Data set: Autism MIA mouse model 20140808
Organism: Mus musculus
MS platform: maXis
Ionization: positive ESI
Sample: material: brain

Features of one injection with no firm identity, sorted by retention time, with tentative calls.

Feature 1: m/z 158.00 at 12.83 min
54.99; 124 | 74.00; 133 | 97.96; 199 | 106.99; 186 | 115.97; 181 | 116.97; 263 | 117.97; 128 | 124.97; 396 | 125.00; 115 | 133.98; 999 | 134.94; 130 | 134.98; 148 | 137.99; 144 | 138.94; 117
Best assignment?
Likely inorganic or metal-containing ion.

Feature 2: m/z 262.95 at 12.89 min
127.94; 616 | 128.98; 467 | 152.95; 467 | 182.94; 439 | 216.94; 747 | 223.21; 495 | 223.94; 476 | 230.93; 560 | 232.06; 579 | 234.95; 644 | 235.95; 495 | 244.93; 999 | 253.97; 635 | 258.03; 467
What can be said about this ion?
Likely inorganic or metal-containing ion.

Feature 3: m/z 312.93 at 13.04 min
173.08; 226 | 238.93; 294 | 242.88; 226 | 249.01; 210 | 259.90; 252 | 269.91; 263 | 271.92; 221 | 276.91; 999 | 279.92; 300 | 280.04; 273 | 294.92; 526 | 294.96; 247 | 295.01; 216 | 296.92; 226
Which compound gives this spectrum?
Likely inorganic or metal-containing ion.

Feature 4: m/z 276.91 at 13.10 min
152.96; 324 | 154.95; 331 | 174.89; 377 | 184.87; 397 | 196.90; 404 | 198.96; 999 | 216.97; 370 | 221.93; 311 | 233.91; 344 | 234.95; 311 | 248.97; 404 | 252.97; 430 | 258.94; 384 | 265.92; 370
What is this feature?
Likely inorganic or metal-containing ion.

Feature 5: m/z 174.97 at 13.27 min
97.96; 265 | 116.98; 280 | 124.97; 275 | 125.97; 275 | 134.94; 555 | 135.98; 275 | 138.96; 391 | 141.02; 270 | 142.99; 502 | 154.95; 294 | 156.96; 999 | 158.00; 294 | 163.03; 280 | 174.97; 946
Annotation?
Likely inorganic or metal-containing ion.

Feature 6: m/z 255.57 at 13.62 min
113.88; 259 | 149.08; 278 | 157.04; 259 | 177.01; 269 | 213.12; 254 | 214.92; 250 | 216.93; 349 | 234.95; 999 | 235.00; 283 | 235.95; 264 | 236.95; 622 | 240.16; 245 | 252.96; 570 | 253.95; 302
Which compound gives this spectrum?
Likely inorganic or metal-containing ion.

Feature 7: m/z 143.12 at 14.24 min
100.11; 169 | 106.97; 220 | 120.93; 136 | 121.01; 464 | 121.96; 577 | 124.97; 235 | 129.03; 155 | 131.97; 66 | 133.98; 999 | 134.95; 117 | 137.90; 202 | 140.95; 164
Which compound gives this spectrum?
Tentative composition C7H15N2O+.

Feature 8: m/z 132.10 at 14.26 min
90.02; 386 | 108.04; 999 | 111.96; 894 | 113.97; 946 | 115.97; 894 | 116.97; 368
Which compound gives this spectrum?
Tentative composition C6H14NO2+.

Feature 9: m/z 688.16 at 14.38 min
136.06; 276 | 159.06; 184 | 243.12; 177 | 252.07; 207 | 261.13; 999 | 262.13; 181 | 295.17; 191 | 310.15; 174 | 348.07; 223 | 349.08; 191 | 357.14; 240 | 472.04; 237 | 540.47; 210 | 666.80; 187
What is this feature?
Tentatively 3'-Dephosphocoenzyme A, CC(C)(COP(=O)(O)OP(=O)(O)OCC1OC(n2cnc3c(N)ncnc32)C(O)C1O)C(O)C(=O)NCCC(=O)NCCS (C21H35N7O13P2S, [M+H]+).
Candidates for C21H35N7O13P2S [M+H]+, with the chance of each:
  3'-Dephosphocoenzyme A, CC(C)(COP(=O)(O)OP(=O)(O)OCC1OC(n2cnc3c(N)ncnc32)C(O)C1O)C(O)C(=O)NCCC(=O)NCCS (61%)
  other (39%)

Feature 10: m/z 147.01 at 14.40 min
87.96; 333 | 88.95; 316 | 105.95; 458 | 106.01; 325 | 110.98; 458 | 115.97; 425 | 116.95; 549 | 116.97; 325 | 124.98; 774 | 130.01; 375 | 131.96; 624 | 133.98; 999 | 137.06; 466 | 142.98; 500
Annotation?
Likely inorganic or metal-containing ion.

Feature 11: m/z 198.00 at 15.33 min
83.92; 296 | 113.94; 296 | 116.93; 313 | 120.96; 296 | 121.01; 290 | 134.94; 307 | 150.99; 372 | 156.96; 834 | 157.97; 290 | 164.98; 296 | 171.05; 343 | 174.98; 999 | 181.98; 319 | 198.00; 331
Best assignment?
Likely inorganic or metal-containing ion.

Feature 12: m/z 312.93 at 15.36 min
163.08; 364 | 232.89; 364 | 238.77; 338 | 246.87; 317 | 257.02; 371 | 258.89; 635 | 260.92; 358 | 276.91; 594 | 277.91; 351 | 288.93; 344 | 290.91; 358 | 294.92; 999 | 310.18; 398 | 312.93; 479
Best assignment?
Likely inorganic or metal-containing ion.

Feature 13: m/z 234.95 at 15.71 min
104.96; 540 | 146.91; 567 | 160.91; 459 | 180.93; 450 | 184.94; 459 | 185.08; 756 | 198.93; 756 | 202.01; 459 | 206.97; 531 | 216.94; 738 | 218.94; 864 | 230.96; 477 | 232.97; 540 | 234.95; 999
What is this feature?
Likely inorganic or metal-containing ion.

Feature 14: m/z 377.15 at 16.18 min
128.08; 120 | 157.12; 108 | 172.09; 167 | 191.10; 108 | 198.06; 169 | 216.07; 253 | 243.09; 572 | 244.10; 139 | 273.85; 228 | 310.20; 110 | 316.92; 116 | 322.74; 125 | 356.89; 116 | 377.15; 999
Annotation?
Tentatively Riboflavin, Cc1cc2nc3c(=O)[nH]c(=O)nc-3n(CC(O)C(O)C(O)CO)c2cc1C (C17H20N4O6, [M+H]+). Likely class: Pteridines and derivatives.
Candidates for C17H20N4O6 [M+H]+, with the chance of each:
  Riboflavin, Cc1cc2nc3c(=O)[nH]c(=O)nc-3n(CC(O)C(O)C(O)CO)c2cc1C (62%)
  Cc1ccc2c(nc3c(=O)[nH]c(=O)nc-3n2CC(O)C(O)C(O)CO)c1C (7%)
  other (31%)

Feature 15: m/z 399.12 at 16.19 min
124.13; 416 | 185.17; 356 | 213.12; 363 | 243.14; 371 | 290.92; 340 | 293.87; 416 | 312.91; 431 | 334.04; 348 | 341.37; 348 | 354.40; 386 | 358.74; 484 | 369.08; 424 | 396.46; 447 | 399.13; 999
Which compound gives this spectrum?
Tentative composition C17H20N4NaO6+. Another ion of the same compound would help confirm this.
